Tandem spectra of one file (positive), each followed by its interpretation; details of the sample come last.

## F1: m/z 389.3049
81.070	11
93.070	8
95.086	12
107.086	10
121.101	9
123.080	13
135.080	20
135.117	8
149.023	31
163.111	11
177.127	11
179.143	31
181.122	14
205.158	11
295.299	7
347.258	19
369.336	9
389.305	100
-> Losses from the precursor: C3H6 to 347.258. Formula candidates: C25H41O3+ 0.74. If C25H41O3+: assigned ions: 347.258 C22H35O3+, 205.158 C14H21O+, 181.122 C11H17O2+, 179.143 C12H19O+, 177.127 C12H17O+, 163.111 C11H15O+, 149.023 C8H5O3+, 135.117 C10H15+, 135.080 C9H11O+, 123.080 C8H11O+, 121.101 C9H13+, 107.086 C8H11+, 95.086 C7H11+, 93.070 C7H9+, 81.070 C6H9+. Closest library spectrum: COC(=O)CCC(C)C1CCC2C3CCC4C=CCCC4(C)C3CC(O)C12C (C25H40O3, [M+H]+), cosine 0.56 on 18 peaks; too weak to name it. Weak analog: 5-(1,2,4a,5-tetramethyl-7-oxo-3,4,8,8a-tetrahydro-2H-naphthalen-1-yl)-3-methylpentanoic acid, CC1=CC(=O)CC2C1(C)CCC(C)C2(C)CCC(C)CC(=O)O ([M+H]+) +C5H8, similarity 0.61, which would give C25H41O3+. Eluted at 1016 s.

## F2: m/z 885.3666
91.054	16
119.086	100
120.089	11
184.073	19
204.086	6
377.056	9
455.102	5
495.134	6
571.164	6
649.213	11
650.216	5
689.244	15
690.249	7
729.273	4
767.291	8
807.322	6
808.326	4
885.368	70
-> [M+H]+ of C53H58O8P2; best candidate, uncertain: CC(C)(c1ccccc1)c1ccc(OP2(=O)OCC3(CO2)COP(=O)(Oc2ccc(C(C)(C)c4ccccc4)cc2C(C)(C)c2ccccc2)OC3)c(C(C)(C)c2ccccc2)c1. A better scan would help confirm this. Eluted at 1015 s.
Fragment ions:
91.054 C7H7+
119.086 C9H11+
729.273 C41H47O8P2+
807.322 C47H53O8P2+ (C6H6 lost)
885.368 C53H59O8P2+ (precursor)
Possible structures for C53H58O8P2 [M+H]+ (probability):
CC(C)(c1ccccc1)c1ccc(OP2(=O)OCC3(CO2)COP(=O)(Oc2ccc(C(C)(C)c4ccccc4)cc2C(C)(C)c2ccccc2)OC3)c(C(C)(C)c2ccccc2)c1: 0.52
something else: 0.48

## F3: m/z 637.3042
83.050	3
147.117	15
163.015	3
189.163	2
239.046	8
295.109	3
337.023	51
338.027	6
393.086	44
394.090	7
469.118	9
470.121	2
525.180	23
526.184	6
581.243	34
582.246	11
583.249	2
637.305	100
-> Tentative composition C33H51O8P2+. Eluted at 898 s.
Fragment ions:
83.050 C5H7O+
147.117 C11H15+
163.015 C5H8O4P+
189.163 C14H21+
393.086 C15H23O8P2+
469.118 C21H27O8P2+
525.180 C25H35O8P2+
581.243 C29H43O8P2+ (C4H8 lost)
637.305 C33H51O8P2+ (precursor)

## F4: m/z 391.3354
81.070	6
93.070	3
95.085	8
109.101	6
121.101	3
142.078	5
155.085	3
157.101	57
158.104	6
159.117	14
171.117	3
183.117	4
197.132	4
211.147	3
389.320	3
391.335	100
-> Tentative composition C29H43+. Another ion of the same compound would help confirm this. Eluted at 975 s.
Fragment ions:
81.070 C6H9+
93.070 C7H9+
95.085 C7H11+
109.101 C8H13+
121.101 C9H13+
155.085 C12H11+
157.101 C12H13+
159.117 C12H15+
171.117 C13H15+
183.117 C14H15+
197.132 C15H17+
211.147 C16H19+
391.335 C29H43+ (precursor)

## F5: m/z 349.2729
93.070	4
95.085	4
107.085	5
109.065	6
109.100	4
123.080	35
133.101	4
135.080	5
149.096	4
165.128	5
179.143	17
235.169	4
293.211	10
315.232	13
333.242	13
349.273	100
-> C22H37O3+; most likely C22H36O3 as [M+H]+. No structure assigned. Eluted at 875 s.
Fragment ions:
93.070 C7H9+
95.085 C7H11+
107.085 C8H11+
109.065 C7H9O+
109.100 C8H13+
123.080 C8H11O+
133.101 C10H13+
135.080 C9H11O+
149.096 C10H13O+
165.128 C11H17O+
179.143 C12H19O+
235.169 C15H23O2+
293.211 C18H29O3+ (C4H8 lost)
315.232 C21H31O2+ (CH6O lost)
333.242 C21H33O3+ (CH4 lost)
349.273 C22H37O3+ (precursor)
Possible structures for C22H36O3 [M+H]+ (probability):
CCCC=Cc1oc(CCCCCCCCCCC(=O)O)c(C)c1C: 0.21
something else: 0.79

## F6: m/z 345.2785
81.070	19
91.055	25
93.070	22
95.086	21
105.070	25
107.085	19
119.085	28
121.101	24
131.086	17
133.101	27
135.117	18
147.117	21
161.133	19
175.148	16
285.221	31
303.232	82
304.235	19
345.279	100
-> A weak lead: FA 20:5 ester of isopropanol, C23H36O2, [M+H]+. Eluted at 994 s.
Fragment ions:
81.070 C6H9+
91.055 C7H7+
93.070 C7H9+
95.086 C7H11+
105.070 C8H9+
107.085 C8H11+
119.085 C9H11+
121.101 C9H13+
131.086 C10H11+
133.101 C10H13+
135.117 C10H15+
147.117 C11H15+
161.133 C12H17+
175.148 C13H19+
285.221 C20H29O+ (C3H8O lost)
303.232 C20H31O2+ (C3H6 lost)
345.279 C23H37O2+ (precursor)

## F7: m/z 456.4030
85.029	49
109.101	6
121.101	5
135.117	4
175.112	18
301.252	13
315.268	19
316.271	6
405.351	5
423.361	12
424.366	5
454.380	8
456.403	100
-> Tentative composition C27H54NO4+. A better scan would help confirm this. Eluted at 891 s.
Fragment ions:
85.029 C4H5O2+
109.101 C8H13+
121.101 C9H13+
135.117 C10H15+
175.112 C12H15O+
456.403 C27H54NO4+ (precursor)

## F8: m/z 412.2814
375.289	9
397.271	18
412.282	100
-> Tentative composition C26H38NO3+. A better scan would help confirm this. Eluted at 889 s.

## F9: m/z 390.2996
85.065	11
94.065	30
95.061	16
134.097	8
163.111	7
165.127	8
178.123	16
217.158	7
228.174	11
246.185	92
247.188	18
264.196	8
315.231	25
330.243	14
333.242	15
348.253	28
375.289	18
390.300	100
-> Tentative composition C24H40NO3+. Eluted at 888 s.
Fragment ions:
85.065 C5H9O+
94.065 C6H8N+
134.097 C9H12N+
163.111 C11H15O+
165.127 C11H17O+
178.123 C11H16NO+
217.158 C15H21O+
228.174 C16H22N+
246.185 C16H24NO+
264.196 C16H26NO2+
315.231 C21H31O2+ (C3H9NO lost)
330.243 C21H32NO2+ (C3H8O lost)
333.242 C21H33O3+ (C3H7N lost)
348.253 C21H34NO3+ (C3H6 lost)
390.300 C24H40NO3+ (precursor)

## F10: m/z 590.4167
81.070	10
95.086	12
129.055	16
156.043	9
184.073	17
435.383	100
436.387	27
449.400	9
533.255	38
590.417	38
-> Tentative composition C31H61NO7P+. Class: Glycerophospholipids. Eluted at 913 s.
Fragment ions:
81.070 C6H9+
95.086 C7H11+
129.055 C6H9O3+
184.073 C5H15NO4P+
435.383 C28H51O3+
449.400 C29H53O3+
590.417 C31H61NO7P+ (precursor)

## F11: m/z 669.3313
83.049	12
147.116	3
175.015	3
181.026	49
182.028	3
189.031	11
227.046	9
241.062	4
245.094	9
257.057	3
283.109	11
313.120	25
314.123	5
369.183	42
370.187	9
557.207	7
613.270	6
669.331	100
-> Tentative composition C34H55O9P2+. Eluted at 890 s.
Fragment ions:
83.049 C5H7O+
147.116 C11H15+
175.015 C6H8O4P+
181.026 C5H10O5P+
189.031 C7H10O4P+
227.046 C10H12O4P+
241.062 C11H14O4P+
245.094 C11H18O4P+
257.057 C11H14O5P+
283.109 C14H20O4P+
313.120 C15H22O5P+
369.183 C19H30O5P+
557.207 C26H39O9P2+
613.270 C30H47O9P2+ (C4H8 lost)
669.331 C34H55O9P2+ (precursor)

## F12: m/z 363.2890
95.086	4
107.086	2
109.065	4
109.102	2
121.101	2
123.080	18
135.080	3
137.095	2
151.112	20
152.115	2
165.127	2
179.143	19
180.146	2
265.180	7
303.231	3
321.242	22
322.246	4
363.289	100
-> Tentative composition C23H39O3+. Eluted at 996 s.
Fragment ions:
95.086 C7H11+
107.086 C8H11+
109.065 C7H9O+
109.102 C8H13+
121.101 C9H13+
123.080 C8H11O+
135.080 C9H11O+
137.095 C9H13O+
151.112 C10H15O+
165.127 C11H17O+
179.143 C12H19O+
265.180 C16H25O3+ (C7H14 lost)
303.231 C20H31O2+ (C3H8O lost)
321.242 C20H33O3+ (C3H6 lost)
363.289 C23H39O3+ (precursor)

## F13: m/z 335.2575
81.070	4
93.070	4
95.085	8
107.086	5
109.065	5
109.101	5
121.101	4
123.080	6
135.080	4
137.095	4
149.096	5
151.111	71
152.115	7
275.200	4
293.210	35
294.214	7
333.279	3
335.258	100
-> Tentative composition C21H35O3+. Eluted at 927 s.
Fragment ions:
81.070 C6H9+
93.070 C7H9+
95.085 C7H11+
107.086 C8H11+
109.065 C7H9O+
109.101 C8H13+
121.101 C9H13+
123.080 C8H11O+
135.080 C9H11O+
137.095 C9H13O+
149.096 C10H13O+
151.111 C10H15O+
275.200 C18H27O2+ (C3H8O lost)
293.210 C18H29O3+ (C3H6 lost)
335.258 C21H35O3+ (precursor)

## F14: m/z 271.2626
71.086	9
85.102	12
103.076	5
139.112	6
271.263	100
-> C17H35O2+; most likely C17H34O2 as [M+H]+. No structure assigned. Class: Fatty Acyls. Eluted at 941 s.
Fragment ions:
71.086 C5H11+
85.102 C6H13+
103.076 C5H11O2+
139.112 C9H15O+
271.263 C17H35O2+ (precursor)

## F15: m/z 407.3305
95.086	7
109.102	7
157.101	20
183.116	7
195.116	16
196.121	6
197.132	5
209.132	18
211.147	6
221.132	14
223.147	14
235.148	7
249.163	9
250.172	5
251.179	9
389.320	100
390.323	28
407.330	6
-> Tentative composition C29H43O+. Class: Steroids and steroid derivatives. Eluted at 954 s.
Fragment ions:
95.086 C7H11+
109.102 C8H13+
157.101 C12H13+
183.116 C14H15+
195.116 C15H15+
197.132 C15H17+
209.132 C16H17+
211.147 C16H19+
221.132 C17H17+
223.147 C17H19+
235.148 C18H19+
249.163 C19H21+
251.179 C19H23+
389.320 C29H41+ (H2O lost)
407.330 C29H43O+ (precursor)

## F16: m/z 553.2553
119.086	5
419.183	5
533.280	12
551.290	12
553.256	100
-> Tentative composition C33H38NaO6+. Another ion of the same compound would help confirm this. Eluted at 885 s.

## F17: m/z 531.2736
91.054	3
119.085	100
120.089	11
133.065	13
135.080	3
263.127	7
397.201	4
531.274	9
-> Tentative composition C33H39O6+. Another ion of the same compound would help confirm this. Eluted at 886 s.
Fragment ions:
119.085 C9H11+
133.065 C9H9O+
263.127 C15H19O4+
531.274 C33H39O6+ (precursor)

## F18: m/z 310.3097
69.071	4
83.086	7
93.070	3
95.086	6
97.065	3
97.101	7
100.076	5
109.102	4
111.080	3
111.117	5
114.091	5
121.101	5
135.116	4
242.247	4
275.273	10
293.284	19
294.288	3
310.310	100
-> Probably FA 20:1 amide, C20H39NO, as [M+H]+. Eluted at 934 s.
Fragment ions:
69.071 C5H9+
83.086 C6H11+
93.070 C7H9+
95.086 C7H11+
97.065 C6H9O+
97.101 C7H13+
100.076 C5H10NO+
109.102 C8H13+
111.080 C7H11O+
111.117 C8H15+
114.091 C6H12NO+
121.101 C9H13+
135.116 C10H15+
242.247 C15H32NO+ (C5H8 lost)
275.273 C20H35+ (H2O + NH3 lost)
293.284 C20H37O+ (NH3 lost)
310.310 C20H40NO+ (precursor)

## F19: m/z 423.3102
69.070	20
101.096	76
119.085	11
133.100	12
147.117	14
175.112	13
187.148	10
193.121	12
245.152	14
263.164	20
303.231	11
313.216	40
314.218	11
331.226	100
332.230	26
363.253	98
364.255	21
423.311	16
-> Low-mass fragments fit 69.070 C5H9+. Eluted at 858 s.

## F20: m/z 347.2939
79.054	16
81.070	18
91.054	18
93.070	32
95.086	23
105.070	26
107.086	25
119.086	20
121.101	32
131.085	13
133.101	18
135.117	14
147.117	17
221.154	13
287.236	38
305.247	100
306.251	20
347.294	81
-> A weak lead: FA 20:4 ester of isopropanol, C23H38O2, [M+H]+. Eluted at 1035 s.
Fragment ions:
79.054 C6H7+
81.070 C6H9+
91.054 C7H7+
93.070 C7H9+
95.086 C7H11+
105.070 C8H9+
107.086 C8H11+
119.086 C9H11+
121.101 C9H13+
131.085 C10H11+
133.101 C10H13+
135.117 C10H15+
147.117 C11H15+
221.154 C14H21O2+
287.236 C20H31O+ (C3H8O lost)
305.247 C20H33O2+ (C3H6 lost)
347.294 C23H39O2+ (precursor)

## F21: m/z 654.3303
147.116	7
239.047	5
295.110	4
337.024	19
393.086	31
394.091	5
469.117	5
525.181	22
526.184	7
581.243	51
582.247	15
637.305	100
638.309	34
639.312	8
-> Tentative composition C33H54NO8P2+. This spectrum alone may not be enough to confirm it. Eluted at 905 s.
Fragment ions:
147.116 C11H15+
393.086 C15H23O8P2+
469.117 C21H27O8P2+
525.181 C25H35O8P2+
581.243 C29H43O8P2+ (C4H11N lost)
637.305 C33H51O8P2+ (NH3 lost)
Possible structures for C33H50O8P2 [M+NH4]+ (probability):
CC(C)(C)c1ccc(OP2(=O)OCC3(CO2)COP(=O)(Oc2ccc(C(C)(C)C)cc2C(C)(C)C)OC3)c(C(C)(C)C)c1: 0.25
something else: 0.75

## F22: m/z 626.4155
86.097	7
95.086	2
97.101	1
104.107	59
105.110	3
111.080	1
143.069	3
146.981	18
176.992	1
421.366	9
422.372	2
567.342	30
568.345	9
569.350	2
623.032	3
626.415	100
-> Probably LPC 24:2, C32H62NO7P, as [M+Na]+. Eluted at 857 s.
Fragment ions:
86.097 C5H12N+
104.107 C5H14NO+
146.981 C2H5NaO4P+
567.342 C29H53NaO7P+ (C3H9N lost)
626.415 C32H62NNaO7P+ (precursor)

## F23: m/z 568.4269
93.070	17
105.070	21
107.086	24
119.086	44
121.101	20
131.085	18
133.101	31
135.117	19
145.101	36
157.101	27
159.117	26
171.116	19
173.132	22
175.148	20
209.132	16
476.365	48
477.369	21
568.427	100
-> Low-mass fragments fit 119.086 C9H11+, 107.086 C8H11+, 105.070 C8H9+, 93.070 C7H9+. Eluted at 1004 s.

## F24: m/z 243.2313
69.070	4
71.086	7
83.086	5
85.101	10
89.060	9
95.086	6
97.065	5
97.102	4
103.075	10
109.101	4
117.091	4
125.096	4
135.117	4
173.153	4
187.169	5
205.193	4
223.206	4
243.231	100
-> A weak lead: FA 15:0, C15H30O2, [M+H]+. Eluted at 852 s.
Fragment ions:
69.070 C5H9+
71.086 C5H11+
83.086 C6H11+
85.101 C6H13+
95.086 C7H11+
97.065 C6H9O+
97.102 C7H13+
103.075 C5H11O2+
109.101 C8H13+
117.091 C6H13O2+
125.096 C8H13O+
173.153 C10H21O2+ (C5H10 lost)
187.169 C11H23O2+ (C4H8 lost)
243.231 C15H31O2+ (precursor)

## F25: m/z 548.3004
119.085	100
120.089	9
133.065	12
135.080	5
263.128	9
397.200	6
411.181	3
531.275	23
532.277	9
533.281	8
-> C33H42NO6+; most likely C33H38O6 as [M+NH4]+. No structure assigned. A better scan would help confirm this. Eluted at 889 s.
Fragment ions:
119.085 C9H11+
133.065 C9H9O+
135.080 C9H11O+
263.128 C15H19O4+
397.200 C24H29O5+
531.275 C33H39O6+ (NH3 lost)

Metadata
Species: Pseudoceratina (sponge)
Extract: dichloromethane-methanol (1:1)
Material: frozen sponge tissue
Method: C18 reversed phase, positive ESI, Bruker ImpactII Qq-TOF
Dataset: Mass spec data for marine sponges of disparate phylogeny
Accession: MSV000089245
